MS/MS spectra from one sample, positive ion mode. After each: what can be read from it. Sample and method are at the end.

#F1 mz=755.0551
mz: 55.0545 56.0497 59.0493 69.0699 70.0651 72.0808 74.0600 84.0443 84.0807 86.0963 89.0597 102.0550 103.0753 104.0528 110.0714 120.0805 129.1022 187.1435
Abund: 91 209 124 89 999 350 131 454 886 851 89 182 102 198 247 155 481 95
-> Fragments with one fitting formula: 129.1022 C6H13N2O+, 120.0805 C8H10N+, 103.0753 C5H11O2+, 102.0550 C4H8NO2+, 89.0597 C4H9O2+, 86.0963 C5H12N+, 84.0807 C5H10N+, 84.0443 C4H6NO+, 74.0600 C3H8NO+, 72.0808 C4H10N+, 70.0651 C4H8N+, 69.0699 C5H9+, 59.0493 C3H7O+, 56.0497 C3H6N+, 55.0545 C4H7+. Possible markers: 120.0805 (phenylalanine immonium), 86.0963 (leucine or isoleucine immonium), 84.0807 (lysine or pipecolate immonium). Elutes at 4.9 min.

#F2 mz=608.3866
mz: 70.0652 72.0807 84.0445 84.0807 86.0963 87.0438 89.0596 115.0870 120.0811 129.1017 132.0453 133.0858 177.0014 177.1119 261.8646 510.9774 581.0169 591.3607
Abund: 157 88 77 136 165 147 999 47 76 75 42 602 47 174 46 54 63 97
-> [M+NH4]+ of C26H54O14, probably HO-PEG13-OH, OCCOCCOCCOCCOCCOCCOCCOCCOCCOCCOCCOCCOCCO. Class: Organooxygen compounds. Elutes at 4.5 min.
Chance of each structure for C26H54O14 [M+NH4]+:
HO-PEG13-OH, OCCOCCOCCOCCOCCOCCOCCOCCOCCOCCOCCOCCOCCO: 0.84
not listed: 0.16
Peak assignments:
591.3607: C26H55O14+ (NH3 lost)
177.1119: C8H17O4+
133.0858: C6H13O3+
89.0596: C4H9O2+
87.0438: C4H7O2+

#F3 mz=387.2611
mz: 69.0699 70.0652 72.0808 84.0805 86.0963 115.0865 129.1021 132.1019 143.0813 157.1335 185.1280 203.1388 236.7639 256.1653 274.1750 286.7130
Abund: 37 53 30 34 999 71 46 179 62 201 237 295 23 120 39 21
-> C18H35N4O5+; most likely C18H34N4O5 as [M+H]+. No structure assigned. Elutes at 4.0 min.
Chance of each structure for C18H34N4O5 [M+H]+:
CCC(C)C(N)C(=O)NC(C)C(=O)NC(C)C(=O)NC(C(=O)O)C(C)CC: 0.09
CCC(C)C(NC(=O)C(NC(=O)C(C)NC(=O)C(C)N)C(C)CC)C(=O)O: 0.06
CCC(C)C(NC(=O)C(C)NC(=O)C(C)NC(=O)C(N)CC(C)C)C(=O)O (in silico): 0.03
not listed: 0.82
Peak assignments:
256.1653: C12H22N3O3+
203.1388: C9H19N2O3+
185.1280: C9H17N2O2+
157.1335: C8H17N2O+
143.0813: C6H11N2O2+
132.1019: C6H14NO2+
129.1021: C6H13N2O+
115.0865: C5H11N2O+
86.0963: C5H12N+
70.0652: C4H8N+

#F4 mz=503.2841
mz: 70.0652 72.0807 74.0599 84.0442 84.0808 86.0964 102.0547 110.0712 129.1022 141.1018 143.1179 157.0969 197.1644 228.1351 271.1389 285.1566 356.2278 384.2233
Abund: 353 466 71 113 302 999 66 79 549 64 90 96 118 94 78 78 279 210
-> Fragments with one fitting formula: 157.0969 C7H13N2O2+, 143.1179 C7H15N2O+, 129.1022 C6H13N2O+, 110.0712 C5H8N3+, 102.0547 C4H8NO2+, 86.0964 C5H12N+, 84.0808 C5H10N+, 84.0442 C4H6NO+, 74.0599 C3H8NO+, 72.0807 C4H10N+, 70.0652 C4H8N+. Possible markers: 86.0964 (leucine or isoleucine immonium), 84.0808 (lysine or pipecolate immonium), 70.0652 (proline immonium). Elutes at 3.6 min.

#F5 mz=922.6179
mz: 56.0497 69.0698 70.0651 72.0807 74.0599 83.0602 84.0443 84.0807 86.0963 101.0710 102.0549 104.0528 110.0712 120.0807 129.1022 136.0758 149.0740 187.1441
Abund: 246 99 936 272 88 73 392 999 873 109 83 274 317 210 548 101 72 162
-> Fragments with one fitting formula: 136.0758 C8H10NO+, 129.1022 C6H13N2O+, 120.0807 C8H10N+, 110.0712 C5H8N3+, 102.0549 C4H8NO2+, 101.0710 C4H9N2O+, 86.0963 C5H12N+, 84.0807 C5H10N+, 84.0443 C4H6NO+, 83.0602 C4H7N2+, 74.0599 C3H8NO+, 72.0807 C4H10N+, 70.0651 C4H8N+, 69.0698 C5H9+, 56.0497 C3H6N+. Possible markers: 120.0807 (phenylalanine immonium), 110.0712 (histidine immonium), 86.0963 (leucine or isoleucine immonium). Elutes at 4.9 min.

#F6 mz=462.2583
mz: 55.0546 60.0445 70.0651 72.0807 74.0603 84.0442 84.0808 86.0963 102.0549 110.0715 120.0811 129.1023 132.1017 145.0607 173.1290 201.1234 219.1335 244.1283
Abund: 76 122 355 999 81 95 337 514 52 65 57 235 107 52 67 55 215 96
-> Tentative composition C19H36N5O8+. The call may need more than this one scan. Elutes at 3.9 min.
Peak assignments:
244.1283: C10H18N3O4+
219.1335: C9H19N2O4+
201.1234: C9H17N2O3+
173.1290: C8H17N2O2+
145.0607: C5H9N2O3+
132.1017: C6H14NO2+
129.1023: C6H13N2O+
120.0811: C8H10N+
110.0715: C5H8N3+
102.0549: C4H8NO2+
86.0963: C5H12N+
84.0808: C5H10N+
84.0442: C4H6NO+
74.0603: C3H8NO+
72.0807: C4H10N+
70.0651: C4H8N+
60.0445: C2H6NO+
55.0546: C4H7+

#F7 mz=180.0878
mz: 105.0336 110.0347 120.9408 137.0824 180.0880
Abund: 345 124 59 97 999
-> C7H10N5O+; most likely C7H9N5O as [M+H]+. No structure assigned. Elutes at 2.8 min.

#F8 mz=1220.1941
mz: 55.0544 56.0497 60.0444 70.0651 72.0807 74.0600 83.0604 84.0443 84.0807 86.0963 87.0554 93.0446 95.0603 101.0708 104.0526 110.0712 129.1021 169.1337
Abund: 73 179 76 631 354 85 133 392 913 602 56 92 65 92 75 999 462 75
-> Fragments with one fitting formula: 169.1337 C9H17N2O+, 129.1021 C6H13N2O+, 110.0712 C5H8N3+, 101.0708 C4H9N2O+, 95.0603 C5H7N2+, 93.0446 C5H5N2+, 87.0554 C3H7N2O+, 86.0963 C5H12N+, 84.0807 C5H10N+, 84.0443 C4H6NO+, 83.0604 C4H7N2+, 74.0600 C3H8NO+, 72.0807 C4H10N+, 70.0651 C4H8N+, 60.0444 C2H6NO+, 56.0497 C3H6N+, 55.0544 C4H7+. Possible markers: 110.0712 (histidine immonium), 86.0963 (leucine or isoleucine immonium), 84.0807 (lysine or pipecolate immonium). Elutes at 4.9 min.

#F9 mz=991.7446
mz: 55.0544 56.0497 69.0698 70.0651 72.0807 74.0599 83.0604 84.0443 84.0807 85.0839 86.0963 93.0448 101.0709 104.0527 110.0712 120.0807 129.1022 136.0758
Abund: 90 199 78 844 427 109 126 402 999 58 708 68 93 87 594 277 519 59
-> Fragments with one fitting formula: 136.0758 C8H10NO+, 129.1022 C6H13N2O+, 120.0807 C8H10N+, 110.0712 C5H8N3+, 101.0709 C4H9N2O+, 93.0448 C5H5N2+, 86.0963 C5H12N+, 84.0807 C5H10N+, 84.0443 C4H6NO+, 83.0604 C4H7N2+, 74.0599 C3H8NO+, 72.0807 C4H10N+, 70.0651 C4H8N+, 69.0698 C5H9+, 56.0497 C3H6N+, 55.0544 C4H7+. Possible markers: 120.0807 (phenylalanine immonium), 110.0712 (histidine immonium), 86.0963 (leucine or isoleucine immonium). Elutes at 4.8 min.

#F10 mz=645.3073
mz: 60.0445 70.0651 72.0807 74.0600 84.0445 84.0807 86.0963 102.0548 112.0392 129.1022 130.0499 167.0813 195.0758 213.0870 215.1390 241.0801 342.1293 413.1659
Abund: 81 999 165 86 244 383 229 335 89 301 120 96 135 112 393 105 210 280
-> C27H45N6O12+; most likely C27H44N6O12 as [M+H]+. No structure assigned. Class: Polypeptides. Elutes at 3.8 min.
Peak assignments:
342.1293: C14H20N3O7+
215.1390: C10H19N2O3+
213.0870: C9H13N2O4+
195.0758: C9H11N2O3+
167.0813: C8H11N2O2+
130.0499: C5H8NO3+
129.1022: C6H13N2O+
112.0392: C5H6NO2+
102.0548: C4H8NO2+
86.0963: C5H12N+
84.0807: C5H10N+
84.0445: C4H6NO+
74.0600: C3H8NO+
72.0807: C4H10N+
70.0651: C4H8N+
60.0445: C2H6NO+

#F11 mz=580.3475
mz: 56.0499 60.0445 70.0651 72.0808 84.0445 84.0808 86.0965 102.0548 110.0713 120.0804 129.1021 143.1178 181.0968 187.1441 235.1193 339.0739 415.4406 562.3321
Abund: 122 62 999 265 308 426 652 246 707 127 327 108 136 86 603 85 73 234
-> Fragments with one fitting formula: 143.1178 C7H15N2O+, 129.1021 C6H13N2O+, 120.0804 C8H10N+, 110.0713 C5H8N3+, 102.0548 C4H8NO2+, 86.0965 C5H12N+, 84.0808 C5H10N+, 84.0445 C4H6NO+, 72.0808 C4H10N+, 70.0651 C4H8N+, 60.0445 C2H6NO+, 56.0499 C3H6N+. Possible markers: 110.0713 (histidine immonium), 86.0965 (leucine or isoleucine immonium), 84.0808 (lysine or pipecolate immonium). Elutes at 4.0 min.

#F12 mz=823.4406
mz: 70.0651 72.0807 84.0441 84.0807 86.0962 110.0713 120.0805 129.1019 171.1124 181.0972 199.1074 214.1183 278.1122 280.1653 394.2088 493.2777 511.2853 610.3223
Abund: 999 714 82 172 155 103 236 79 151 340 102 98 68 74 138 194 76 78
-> C41H59N8O10+; most likely C41H58N8O10 as [M+H]+. No structure assigned. Elutes at 4.8 min.
Peak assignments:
610.3223: C32H44N5O7+
280.1653: C14H22N3O3+
214.1183: C9H16N3O3+
199.1074: C9H15N2O3+
181.0972: C9H13N2O2+
171.1124: C8H15N2O2+
129.1019: C6H13N2O+
120.0805: C8H10N+
110.0713: C5H8N3+
86.0962: C5H12N+
84.0807: C5H10N+
84.0441: C4H6NO+
72.0807: C4H10N+
70.0651: C4H8N+

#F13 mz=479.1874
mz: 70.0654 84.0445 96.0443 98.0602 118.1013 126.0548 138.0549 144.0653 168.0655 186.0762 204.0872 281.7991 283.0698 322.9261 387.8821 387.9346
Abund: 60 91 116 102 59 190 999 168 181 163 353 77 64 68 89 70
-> [M+H-H2O]+ of C19H32N2O13; probably (NAG)(NAM)-None, CC(=O)NC1C(OC2C(CO)OC(O)C(NC(C)=O)C2OC(C)C(=O)O)OC(CO)C(O)C1O or a near isomer. Class: Organooxygen compounds. Elutes at 2.1 min.
Chance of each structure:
(NAG)(NAM)-None, CC(=O)NC1C(OC2C(CO)OC(O)C(NC(C)=O)C2OC(C)C(=O)O)OC(CO)C(O)C1O as [M+H-H2O]+: 0.47
(NAG)(anNAM)-None, CC(=O)NC1C(OC2C3COC(O3)C(NC(C)=O)C2OC(C)C(=O)O)OC(CO)C(O)C1O as [M+H]+: 0.07
beta-MurNAc-(1->4)-GlcpNAc, CC(=O)NC1C(O)OC(CO)C(OC2OC(CO)C(O)C(OC(C)C(=O)O)C2NC(C)=O)C1O as [M+H-H2O]+: 0.07
CC(=O)NC1C(OC(=O)C(C)OC2C(O)C(CO)OC(O)C2NC(C)=O)OC(CO)C(O)C1O as [M+H-H2O]+: 0.03
not listed: 0.36
Peak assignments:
204.0872: C8H14NO5+
186.0762: C8H12NO4+
168.0655: C8H10NO3+
144.0653: C6H10NO3+
138.0549: C7H8NO2+
126.0548: C6H8NO2+
98.0602: C5H8NO+
96.0443: C5H6NO+
84.0445: C4H6NO+
70.0654: C4H8N+

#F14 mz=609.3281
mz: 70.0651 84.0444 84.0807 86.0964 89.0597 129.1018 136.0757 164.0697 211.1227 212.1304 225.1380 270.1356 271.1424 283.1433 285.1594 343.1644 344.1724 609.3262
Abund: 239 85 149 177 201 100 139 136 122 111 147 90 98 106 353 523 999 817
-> Tentative composition C33H45N4O7+. Elutes at 4.5 min.
Peak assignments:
609.3262: C33H45N4O7+ (precursor)
344.1724: C19H24N2O4+•
343.1644: C19H23N2O4+
285.1594: C17H21N2O2+
283.1433: C17H19N2O2+
225.1380: C15H17N2+
212.1304: C14H16N2+•
211.1227: C14H15N2+
164.0697: C9H10NO2+
136.0757: C8H10NO+
129.1018: C6H13N2O+
86.0964: C5H12N+
84.0807: C5H10N+
84.0444: C4H6NO+
70.0651: C4H8N+

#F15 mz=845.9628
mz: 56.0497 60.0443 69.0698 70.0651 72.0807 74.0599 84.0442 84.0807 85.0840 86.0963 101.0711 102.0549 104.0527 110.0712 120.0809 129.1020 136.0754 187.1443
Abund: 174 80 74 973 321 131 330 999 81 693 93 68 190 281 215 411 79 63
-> Fragments with one fitting formula: 129.1020 C6H13N2O+, 120.0809 C8H10N+, 110.0712 C5H8N3+, 102.0549 C4H8NO2+, 101.0711 C4H9N2O+, 86.0963 C5H12N+, 84.0807 C5H10N+, 84.0442 C4H6NO+, 74.0599 C3H8NO+, 72.0807 C4H10N+, 70.0651 C4H8N+, 69.0698 C5H9+, 60.0443 C2H6NO+, 56.0497 C3H6N+. Possible markers: 120.0809 (phenylalanine immonium), 110.0712 (histidine immonium), 86.0963 (leucine or isoleucine immonium). Elutes at 4.9 min.

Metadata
Organism: Mus musculus
Acquired on: Q Exactive
Study: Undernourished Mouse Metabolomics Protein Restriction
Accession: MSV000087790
